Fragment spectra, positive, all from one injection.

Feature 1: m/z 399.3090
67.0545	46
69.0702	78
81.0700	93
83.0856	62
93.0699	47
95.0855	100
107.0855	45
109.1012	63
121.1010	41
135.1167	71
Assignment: Low-mass fragments fit 109.1012 C8H13+, 107.0855 C8H11+, 95.0855 C7H11+, 93.0699 C7H9+, 83.0856 C6H11+, 81.0700 C6H9+, 69.0702 C5H9+, 67.0545 C5H7+. Observed at 355 s.

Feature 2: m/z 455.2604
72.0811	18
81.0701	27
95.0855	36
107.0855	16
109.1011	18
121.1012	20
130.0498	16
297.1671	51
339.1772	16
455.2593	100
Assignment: Low-mass fragments fit 130.0498 C5H8NO3+, 109.1011 C8H13+, 107.0855 C8H11+, 95.0855 C7H11+, 81.0701 C6H9+, 72.0811 C4H10N+. Observed at 357 s.

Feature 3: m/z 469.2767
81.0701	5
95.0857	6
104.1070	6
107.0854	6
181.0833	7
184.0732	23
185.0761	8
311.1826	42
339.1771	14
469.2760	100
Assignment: Low-mass fragments fit 107.0854 C8H11+, 104.1070 C5H14NO+, 95.0857 C7H11+, 81.0701 C6H9+. Observed at 358 s.

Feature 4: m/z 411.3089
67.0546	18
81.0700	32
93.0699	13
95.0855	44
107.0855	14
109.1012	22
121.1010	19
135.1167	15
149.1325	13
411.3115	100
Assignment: Low-mass fragments fit 149.1325 C11H17+, 109.1012 C8H13+, 107.0855 C8H11+, 95.0855 C7H11+, 93.0699 C7H9+, 81.0700 C6H9+, 67.0546 C5H7+. Observed at 361 s.

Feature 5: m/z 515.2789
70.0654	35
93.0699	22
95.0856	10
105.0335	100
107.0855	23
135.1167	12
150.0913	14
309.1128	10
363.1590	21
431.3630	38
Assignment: Low-mass fragments fit 150.0913 C9H12NO+, 107.0855 C8H11+, 95.0856 C7H11+, 93.0699 C7H9+, 70.0654 C4H8N+. Commonly read as 70.0654 (proline immonium), though other structures fit. Observed at 368 s.

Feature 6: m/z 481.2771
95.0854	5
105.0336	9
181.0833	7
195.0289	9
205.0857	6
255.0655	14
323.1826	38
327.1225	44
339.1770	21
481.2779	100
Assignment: Low-mass fragments fit 95.0854 C7H11+. Observed at 369 s.

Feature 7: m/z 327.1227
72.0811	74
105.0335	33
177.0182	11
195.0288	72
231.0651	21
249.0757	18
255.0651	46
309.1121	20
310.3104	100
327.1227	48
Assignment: Tentative composition C19H19O5+. Observed at 374 s.
Fragment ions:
- 327.1227 C19H19O5+ (precursor)
- 309.1121 C19H17O4+
- 255.0651 C15H11O4+
- 249.0757 C13H13O5+
- 231.0651 C13H11O4+
- 195.0288 C9H7O5+
- 177.0182 C9H5O4+
- 105.0335 C7H5O+
Ranked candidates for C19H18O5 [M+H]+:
- Moracin O, CC(C)(O)C1Cc2cc3cc(-c4cc(O)cc(O)c4)oc3cc2O1 (0.27)
- Moracin P, CC1(C)Oc2cc3oc(-c4cc(O)cc(O)c4)cc3cc2CC1O (0.06)
- other (0.67)

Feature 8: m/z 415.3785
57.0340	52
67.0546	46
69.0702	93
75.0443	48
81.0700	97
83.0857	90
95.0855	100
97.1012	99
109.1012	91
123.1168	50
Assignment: Probably MG 22:0, C25H50O4, as [M+H]+. Observed at 378 s.
Fragment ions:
- 123.1168 C9H15+
- 109.1012 C8H13+
- 97.1012 C7H13+
- 95.0855 C7H11+
- 83.0857 C6H11+
- 81.0700 C6H9+
- 75.0443 C3H7O2+
- 69.0702 C5H9+
- 67.0546 C5H7+
- 57.0340 C3H5O+

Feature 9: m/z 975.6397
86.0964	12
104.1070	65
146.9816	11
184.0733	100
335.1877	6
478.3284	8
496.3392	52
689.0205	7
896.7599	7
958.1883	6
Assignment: Low-mass fragments fit 104.1070 C5H14NO+, 86.0964 C5H12N+. Commonly read as 104.1070 (choline), though other structures fit. Observed at 379 s.

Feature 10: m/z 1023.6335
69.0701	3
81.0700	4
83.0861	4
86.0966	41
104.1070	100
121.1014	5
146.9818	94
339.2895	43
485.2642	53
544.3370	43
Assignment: Low-mass fragments fit 104.1070 C5H14NO+, 86.0966 C5H12N+. Commonly read as 104.1070 (choline), 86.0966 (leucine or isoleucine immonium), though other structures fit. Observed at 384 s.

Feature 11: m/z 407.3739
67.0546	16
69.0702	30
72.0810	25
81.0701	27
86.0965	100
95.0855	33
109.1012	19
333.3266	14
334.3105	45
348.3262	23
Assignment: Tentative composition C24H47N4O+. Observed at 385 s.
Fragment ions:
- 348.3262 C23H42NO+
- 334.3105 C22H40NO+
- 333.3266 C22H41N2+
- 109.1012 C8H13+
- 95.0855 C7H11+
- 86.0965 C5H12N+
- 81.0701 C6H9+
- 72.0810 C4H10N+
- 69.0702 C5H9+
- 67.0546 C5H7+

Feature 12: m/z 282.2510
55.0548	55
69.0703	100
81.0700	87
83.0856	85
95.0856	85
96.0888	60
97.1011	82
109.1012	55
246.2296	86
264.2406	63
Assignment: Tentative composition C18H33O2+. What was isolated is the M+1 isotope of that ion. Observed at 388 s.

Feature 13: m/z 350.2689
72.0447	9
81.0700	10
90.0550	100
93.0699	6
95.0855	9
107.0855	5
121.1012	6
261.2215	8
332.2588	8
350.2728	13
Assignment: Tentatively the lipid FA 18:3 amide of alanine (C21H35NO3, [M+H]+). Observed at 399 s.
Fragment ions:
- 350.2728 C21H36NO3+ (precursor)
- 332.2588 C21H34NO2+
- 261.2215 C18H29O+
- 107.0855 C8H11+
- 95.0855 C7H11+
- 93.0699 C7H9+
- 90.0550 C3H8NO2+
- 81.0700 C6H9+
- 72.0447 C3H6NO+

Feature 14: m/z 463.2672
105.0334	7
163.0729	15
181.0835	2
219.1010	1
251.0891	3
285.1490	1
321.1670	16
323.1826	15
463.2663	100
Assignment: Tentative composition C24H40NaO7+. Another ion of the same compound would help confirm this. Observed at 408 s.
Fragment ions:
- 463.2663 C24H40NaO7+ (precursor)
- 323.1826 C16H28NaO5+
- 321.1670 C16H26NaO5+
- 251.0891 C11H16NaO5+
- 181.0835 C8H14NaO3+
- 163.0729 C8H12NaO2+
- 105.0334 C7H5O+

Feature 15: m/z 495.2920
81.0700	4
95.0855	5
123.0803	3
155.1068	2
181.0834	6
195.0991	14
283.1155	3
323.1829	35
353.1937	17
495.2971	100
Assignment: Low-mass fragments fit 123.0803 C8H11O+, 95.0855 C7H11+, 81.0700 C6H9+. Tentative formulas, best first: C25H44NaO8+, score 0.16. Observed at 411 s.

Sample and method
Source given for the study: environmental samples
MS platform: Q Exactive
Sample: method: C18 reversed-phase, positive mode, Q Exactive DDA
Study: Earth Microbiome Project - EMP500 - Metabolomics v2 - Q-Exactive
